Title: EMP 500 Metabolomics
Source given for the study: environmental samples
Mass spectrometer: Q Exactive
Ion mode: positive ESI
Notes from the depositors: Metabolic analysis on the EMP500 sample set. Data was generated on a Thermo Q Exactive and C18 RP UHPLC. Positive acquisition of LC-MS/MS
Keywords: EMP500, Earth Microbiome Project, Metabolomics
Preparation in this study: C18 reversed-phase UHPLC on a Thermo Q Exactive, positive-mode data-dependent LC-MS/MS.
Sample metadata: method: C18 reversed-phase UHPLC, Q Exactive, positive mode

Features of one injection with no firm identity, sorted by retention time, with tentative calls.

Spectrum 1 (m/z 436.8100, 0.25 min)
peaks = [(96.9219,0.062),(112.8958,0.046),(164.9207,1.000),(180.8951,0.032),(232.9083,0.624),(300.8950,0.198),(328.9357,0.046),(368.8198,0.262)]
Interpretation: Reads as inorganic or metal-containing ion.

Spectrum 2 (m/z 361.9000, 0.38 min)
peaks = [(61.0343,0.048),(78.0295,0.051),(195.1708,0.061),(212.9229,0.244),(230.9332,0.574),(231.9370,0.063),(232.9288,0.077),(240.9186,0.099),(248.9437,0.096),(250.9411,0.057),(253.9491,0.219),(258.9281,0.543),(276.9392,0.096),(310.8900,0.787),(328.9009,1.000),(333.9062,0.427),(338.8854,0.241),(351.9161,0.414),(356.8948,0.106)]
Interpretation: Reads as inorganic or metal-containing ion.

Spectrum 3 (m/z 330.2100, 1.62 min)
peaks = [(59.0496,0.047,"C3H7O+"),(78.9170,0.033),(80.9481,0.070),(87.0441,1.000,"C4H7O2+"),(89.0596,0.081,"C4H9O2+"),(119.0731,0.038),(131.0702,0.045,"C6H11O3+ (loss of C7H21NO5)"),(175.0974,0.356,"C8H15O4+ (loss of C5H17NO4)"),(217.2323,0.040),(232.9789,0.041),(328.0143,0.046)]
Interpretation: Best ion formula, uncertain: C13H32NO8+. This ion alone may not settle the call.

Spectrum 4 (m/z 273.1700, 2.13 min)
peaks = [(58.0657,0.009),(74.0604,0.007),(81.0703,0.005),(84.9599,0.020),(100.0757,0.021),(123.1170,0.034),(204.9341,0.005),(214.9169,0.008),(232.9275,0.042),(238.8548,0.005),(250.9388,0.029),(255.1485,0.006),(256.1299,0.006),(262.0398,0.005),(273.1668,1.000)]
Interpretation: Small ions: 123.1170 C9H15+, 81.0703 C6H9+, 74.0604 C3H8NO+, 58.0657 C3H8N+. Formula: undetermined. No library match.

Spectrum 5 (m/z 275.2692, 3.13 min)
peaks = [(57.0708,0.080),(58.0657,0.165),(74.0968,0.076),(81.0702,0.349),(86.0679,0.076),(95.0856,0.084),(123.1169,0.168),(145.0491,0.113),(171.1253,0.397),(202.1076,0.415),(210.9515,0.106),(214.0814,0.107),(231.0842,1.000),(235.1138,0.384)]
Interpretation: Small ions: 74.0968 C4H12N+, 58.0657 C3H8N+, 57.0708 C4H9+. Formula: undetermined. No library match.

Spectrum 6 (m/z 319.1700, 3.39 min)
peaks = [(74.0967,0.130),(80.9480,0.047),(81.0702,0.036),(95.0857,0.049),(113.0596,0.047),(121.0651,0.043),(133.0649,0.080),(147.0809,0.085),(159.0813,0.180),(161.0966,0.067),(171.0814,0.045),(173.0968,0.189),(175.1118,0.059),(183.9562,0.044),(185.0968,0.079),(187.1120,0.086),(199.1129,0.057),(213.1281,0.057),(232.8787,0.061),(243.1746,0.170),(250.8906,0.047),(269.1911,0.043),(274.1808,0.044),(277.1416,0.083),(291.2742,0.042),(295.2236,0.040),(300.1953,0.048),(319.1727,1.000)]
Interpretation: Small ions: 95.0857 C7H11+, 81.0702 C6H9+, 74.0967 C4H12N+. Formula: undetermined. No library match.

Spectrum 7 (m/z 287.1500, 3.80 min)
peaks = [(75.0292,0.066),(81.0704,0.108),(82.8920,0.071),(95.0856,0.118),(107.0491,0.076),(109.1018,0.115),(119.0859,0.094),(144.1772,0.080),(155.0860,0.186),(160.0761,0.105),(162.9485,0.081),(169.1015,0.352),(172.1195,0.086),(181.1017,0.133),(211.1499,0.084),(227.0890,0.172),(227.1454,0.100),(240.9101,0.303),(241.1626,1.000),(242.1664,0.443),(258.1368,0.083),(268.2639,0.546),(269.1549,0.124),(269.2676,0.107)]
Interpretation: Small ions: 119.0859 C9H11+, 109.1018 C8H13+, 95.0856 C7H11+, 81.0704 C6H9+. Formula: undetermined. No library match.

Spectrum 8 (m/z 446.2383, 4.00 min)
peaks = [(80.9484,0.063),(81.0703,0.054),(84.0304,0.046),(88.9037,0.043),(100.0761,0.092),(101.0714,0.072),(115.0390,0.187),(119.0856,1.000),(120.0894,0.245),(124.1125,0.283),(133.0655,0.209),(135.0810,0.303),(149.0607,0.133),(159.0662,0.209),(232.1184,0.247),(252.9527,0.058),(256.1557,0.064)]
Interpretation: Small ions: 135.0810 C9H11O+, 124.1125 C8H14N+, 119.0856 C9H11+, 115.0390 C5H7O3+, 101.0714 C4H9N2O+, 100.0761 C5H10NO+, 81.0703 C6H9+. Formula: undetermined. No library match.

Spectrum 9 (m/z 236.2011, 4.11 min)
peaks = [(57.0704,0.034,"C4H9+ (loss of C11H17NO)"),(59.9687,0.015),(81.0702,0.028,"C6H9+ (loss of C9H17NO)"),(83.0222,0.019),(107.0861,0.021,"C8H11+ (loss of C7H15NO)"),(109.1013,0.028,"C8H13+ (loss of C7H13NO)"),(172.9771,0.037),(179.1067,0.030),(189.1636,0.034,"C14H21+ (loss of CH5NO)"),(203.1364,0.023),(236.2010,1.000,"precursor")]
Interpretation: Best ion formula, uncertain: C15H26NO+.

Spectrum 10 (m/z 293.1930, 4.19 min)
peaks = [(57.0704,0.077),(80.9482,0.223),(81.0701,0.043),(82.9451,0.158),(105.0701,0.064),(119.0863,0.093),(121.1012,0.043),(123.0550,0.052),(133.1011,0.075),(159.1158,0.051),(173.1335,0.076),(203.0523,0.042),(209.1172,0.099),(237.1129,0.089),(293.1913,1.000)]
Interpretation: Small ions: 173.1335 C13H17+, 133.1011 C10H13+, 121.1012 C9H13+, 119.0863 C9H11+, 105.0701 C8H9+, 81.0701 C6H9+, 57.0704 C4H9+. Formula: undetermined. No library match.

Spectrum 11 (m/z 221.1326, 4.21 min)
peaks = [(55.0726,0.026),(57.0707,0.035,"C4H9+ (loss of C13H8)"),(58.0659,0.058),(109.9027,0.034),(111.9693,0.042),(119.0494,0.052),(139.9625,0.032),(179.0860,0.151,"C14H11+ (loss of C3H6)"),(180.0938,0.037,"C14H12+•"),(193.1020,0.083,"C15H13+ (loss of C2H4)"),(206.1102,0.060,"C16H14+•"),(207.0920,0.043),(221.1332,1.000,"precursor")]
Interpretation: Best ion formula, uncertain: C17H17+.

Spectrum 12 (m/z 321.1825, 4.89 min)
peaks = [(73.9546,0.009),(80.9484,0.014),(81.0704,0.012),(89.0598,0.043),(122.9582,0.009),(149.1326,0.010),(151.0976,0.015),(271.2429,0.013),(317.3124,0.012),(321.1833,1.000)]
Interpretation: Best ion formula, uncertain: C17H30KO3+. This ion alone may not settle the call.

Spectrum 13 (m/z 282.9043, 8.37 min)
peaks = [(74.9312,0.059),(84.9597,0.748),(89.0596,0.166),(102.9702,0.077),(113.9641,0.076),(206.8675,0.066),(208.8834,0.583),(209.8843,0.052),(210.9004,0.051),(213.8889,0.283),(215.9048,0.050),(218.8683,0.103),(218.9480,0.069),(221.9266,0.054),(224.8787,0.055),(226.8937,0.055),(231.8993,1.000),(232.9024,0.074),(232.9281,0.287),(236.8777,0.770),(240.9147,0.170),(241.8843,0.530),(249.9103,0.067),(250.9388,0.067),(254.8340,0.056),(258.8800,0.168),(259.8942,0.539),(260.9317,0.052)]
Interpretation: Reads as inorganic or metal-containing ion.
